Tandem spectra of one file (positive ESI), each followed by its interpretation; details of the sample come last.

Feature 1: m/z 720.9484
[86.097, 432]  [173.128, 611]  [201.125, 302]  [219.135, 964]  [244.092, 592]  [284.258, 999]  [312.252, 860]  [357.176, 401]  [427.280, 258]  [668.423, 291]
Fragments with one fitting formula: 86.097 C5H12N+. Often a marker: 86.097 (leucine or isoleucine immonium); isomers are possible. Retention 7.3 min.

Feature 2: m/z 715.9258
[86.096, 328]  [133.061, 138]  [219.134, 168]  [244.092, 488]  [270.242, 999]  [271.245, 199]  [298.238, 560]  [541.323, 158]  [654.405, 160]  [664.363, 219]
Fragments with one fitting formula: 86.096 C5H12N+. Often a marker: 86.096 (leucine or isoleucine immonium); isomers are possible. Retention 7.6 min.

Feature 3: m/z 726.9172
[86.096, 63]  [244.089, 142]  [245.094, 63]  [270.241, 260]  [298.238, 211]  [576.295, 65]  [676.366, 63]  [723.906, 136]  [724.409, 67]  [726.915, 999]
Fragments with one fitting formula: 86.096 C5H12N+. Often a marker: 86.096 (leucine or isoleucine immonium); isomers are possible. Retention 7.6 min.

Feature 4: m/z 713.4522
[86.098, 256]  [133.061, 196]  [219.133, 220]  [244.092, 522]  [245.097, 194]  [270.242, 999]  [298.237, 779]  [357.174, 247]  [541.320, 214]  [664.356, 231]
Fragments with one fitting formula: 86.098 C5H12N+. Often a marker: 86.098 (leucine or isoleucine immonium); isomers are possible. Retention 7.6 min.

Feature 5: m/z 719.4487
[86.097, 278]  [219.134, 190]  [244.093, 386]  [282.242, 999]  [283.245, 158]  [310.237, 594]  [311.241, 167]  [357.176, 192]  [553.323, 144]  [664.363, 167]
Fragments with one fitting formula: 86.097 C5H12N+. Often a marker: 86.097 (leucine or isoleucine immonium); isomers are possible. Retention 7.7 min.

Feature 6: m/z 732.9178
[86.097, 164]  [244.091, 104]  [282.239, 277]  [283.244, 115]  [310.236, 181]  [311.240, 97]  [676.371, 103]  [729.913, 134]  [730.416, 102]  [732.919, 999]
Fragments with one fitting formula: 86.097 C5H12N+. Often a marker: 86.097 (leucine or isoleucine immonium); isomers are possible. Retention 7.8 min.

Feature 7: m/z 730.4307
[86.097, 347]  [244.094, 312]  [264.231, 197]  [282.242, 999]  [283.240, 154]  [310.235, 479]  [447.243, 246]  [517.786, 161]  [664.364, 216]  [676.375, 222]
Fragments with one fitting formula: 86.097 C5H12N+. Often a marker: 86.097 (leucine or isoleucine immonium); isomers are possible. Retention 7.8 min.

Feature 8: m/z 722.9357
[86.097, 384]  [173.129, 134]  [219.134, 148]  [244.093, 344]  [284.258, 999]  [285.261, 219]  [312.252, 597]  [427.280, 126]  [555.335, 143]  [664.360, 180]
Fragments with one fitting formula: 86.097 C5H12N+. Often a marker: 86.097 (leucine or isoleucine immonium); isomers are possible. Retention 7.9 min.

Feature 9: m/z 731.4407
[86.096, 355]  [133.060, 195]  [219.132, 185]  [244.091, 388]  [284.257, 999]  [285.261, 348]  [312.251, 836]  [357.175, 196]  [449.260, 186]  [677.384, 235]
Fragments with one fitting formula: 86.096 C5H12N+. Often a marker: 86.096 (leucine or isoleucine immonium); isomers are possible. Retention 7.9 min.

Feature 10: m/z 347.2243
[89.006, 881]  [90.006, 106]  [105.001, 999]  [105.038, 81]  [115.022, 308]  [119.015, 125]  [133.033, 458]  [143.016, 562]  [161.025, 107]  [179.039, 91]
[M+H]+ of C18H34O4S; a weak lead is 3-(3-dodecoxy-3-oxopropyl)sulfanylpropanoic acid, CCCCCCCCCCCCOC(=O)CCSCCC(=O)O or something close to it. Retention 8.0 min.
Chance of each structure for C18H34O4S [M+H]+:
  3-(3-dodecoxy-3-oxopropyl)sulfanylpropanoic acid, CCCCCCCCCCCCOC(=O)CCSCCC(=O)O 53%
  not listed 47%
Peak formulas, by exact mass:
  89.006: C3H5OS+
  105.001: C3H5O2S+
  105.038: C4H9OS+
  115.022: C5H7OS+
  119.015: C4H7O2S+
  133.033: C5H9O2S+
  143.016: C6H7O2S+
  179.039: C6H11O4S+

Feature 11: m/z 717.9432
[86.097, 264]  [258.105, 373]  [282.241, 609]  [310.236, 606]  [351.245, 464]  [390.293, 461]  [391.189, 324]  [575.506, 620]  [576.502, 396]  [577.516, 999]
Fragments with one fitting formula: 86.097 C5H12N+. Often a marker: 86.097 (leucine or isoleucine immonium); isomers are possible. Retention 8.1 min.

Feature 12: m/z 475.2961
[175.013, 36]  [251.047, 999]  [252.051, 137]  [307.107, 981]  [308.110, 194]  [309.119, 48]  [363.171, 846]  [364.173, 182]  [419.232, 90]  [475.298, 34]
Tentatively bis(2,4-ditert-butylphenyl) hydrogen phosphate, CC(C)(C)c1ccc(OP(=O)(O)Oc2ccc(C(C)(C)C)cc2C(C)(C)C)c(C(C)(C)C)c1 (C28H43O4P, [M+H]+). Class: Organic phosphoric acids and derivatives. Retention 8.1 min.
Chance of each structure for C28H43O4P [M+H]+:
  bis(2,4-ditert-butylphenyl) hydrogen phosphate, CC(C)(C)c1ccc(OP(=O)(O)Oc2ccc(C(C)(C)C)cc2C(C)(C)C)c(C(C)(C)C)c1 56%
  not listed 44%
Peak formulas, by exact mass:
  307.107: C16H20O4P+
  363.171: C20H28O4P+
  419.232: C24H36O4P+
  475.298: C28H44O4P+ (precursor)

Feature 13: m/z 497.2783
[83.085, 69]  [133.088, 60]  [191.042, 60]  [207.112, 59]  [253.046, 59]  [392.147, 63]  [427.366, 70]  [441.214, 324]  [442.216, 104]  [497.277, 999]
Ion formula C28H43NaO4P+; adduct and structure open. Another ion of the same compound would help confirm this. Retention 8.1 min.

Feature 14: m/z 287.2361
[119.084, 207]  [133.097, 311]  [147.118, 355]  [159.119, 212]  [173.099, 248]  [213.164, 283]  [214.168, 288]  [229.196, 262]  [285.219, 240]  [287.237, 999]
Ion formula C20H31O+; adduct and structure open. Retention 8.1 min.

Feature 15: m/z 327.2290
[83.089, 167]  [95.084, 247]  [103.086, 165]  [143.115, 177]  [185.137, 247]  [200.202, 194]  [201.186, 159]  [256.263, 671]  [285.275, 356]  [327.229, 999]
Tentative composition C20H32NaO2+. Another ion of the same compound would help confirm this. Some main peaks are unassigned, so the spectrum may be mixed. Retention 9.2 min.

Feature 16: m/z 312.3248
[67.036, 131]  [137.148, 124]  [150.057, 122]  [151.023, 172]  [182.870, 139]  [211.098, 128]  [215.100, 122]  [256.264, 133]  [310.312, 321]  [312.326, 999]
Tentative composition C20H42NO+. A better scan would help confirm this. Some main peaks are unassigned, so the spectrum may be mixed. Retention 9.5 min.

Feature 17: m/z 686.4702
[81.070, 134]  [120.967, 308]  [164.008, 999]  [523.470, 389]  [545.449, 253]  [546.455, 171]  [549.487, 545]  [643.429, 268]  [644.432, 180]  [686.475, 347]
Probably PE 30:0, C35H70NO8P, as [M+Na]+. Retention 9.5 min.
Peak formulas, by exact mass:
  81.070: C6H9+
  164.008: C2H8NNaO4P+
  549.487: C33H66NaO4+
  643.429: C33H65NaO8P+
  644.432: C32H64NNaO8P+
  686.475: C35H70NNaO8P+ (precursor)

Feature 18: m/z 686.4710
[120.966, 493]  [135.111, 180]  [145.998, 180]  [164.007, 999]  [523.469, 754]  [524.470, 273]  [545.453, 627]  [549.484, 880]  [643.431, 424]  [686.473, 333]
Probably PE 30:0, C35H70NO8P, as [M+Na]+. Retention 9.5 min.
Peak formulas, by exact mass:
  145.998: C2H6NNaO3P+
  164.007: C2H8NNaO4P+
  545.453: C33H62NaO4+
  549.484: C33H66NaO4+
  643.431: C33H65NaO8P+
  686.473: C35H70NNaO8P+ (precursor)

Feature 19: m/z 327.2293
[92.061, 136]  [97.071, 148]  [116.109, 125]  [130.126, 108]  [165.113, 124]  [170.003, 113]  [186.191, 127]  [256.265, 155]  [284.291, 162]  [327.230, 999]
Tentative composition C20H32NaO2+. Another ion of the same compound would help confirm this. Retention 9.9 min.

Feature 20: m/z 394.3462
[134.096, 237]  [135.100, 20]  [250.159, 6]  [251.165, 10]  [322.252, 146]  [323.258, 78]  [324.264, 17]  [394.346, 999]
Likely DODPA, CC(C)(C)CC(C)(C)c1ccc(Nc2ccc(C(C)(C)CC(C)(C)C)cc2)cc1 (C28H43N, [M+H]+). Class: Benzene and substituted derivatives. Retention 10.1 min.
Chance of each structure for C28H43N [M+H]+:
  DODPA, CC(C)(C)CC(C)(C)c1ccc(Nc2ccc(C(C)(C)CC(C)(C)C)cc2)cc1 71%
  CCCCCC(C)(C)c1ccc(Nc2ccc(C(C)(C)CCCCC)cc2)cc1 12%
  CCC(C)(C)C(C)(C)c1ccc(Nc2ccc(C(C)(C)C(C)(C)CC)cc2)cc1 4%
  not listed 13%
Peak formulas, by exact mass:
  134.096: C9H12N+
  322.252: C23H32N+ (piece *C(C)(C)c1ccc(Nc2ccc(C(C)(C)CC(C)(C)C)cc2)cc1)
  394.346: C28H44N+ (precursor)

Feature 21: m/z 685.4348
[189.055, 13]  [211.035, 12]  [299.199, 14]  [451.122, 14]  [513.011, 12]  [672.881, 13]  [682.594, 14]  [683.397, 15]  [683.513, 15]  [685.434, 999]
Ion formula C42H63NaO4P+; adduct and structure open. Another ion of the same compound would help confirm this. Retention 11.6 min.

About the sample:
Source given for the study: environmental samples
Acquired on: maXis
Preparation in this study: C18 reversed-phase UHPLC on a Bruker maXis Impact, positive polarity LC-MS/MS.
Material: bacterial isolate
Setting: cave
Dataset: Cave Bacteria Metabolic Profiling
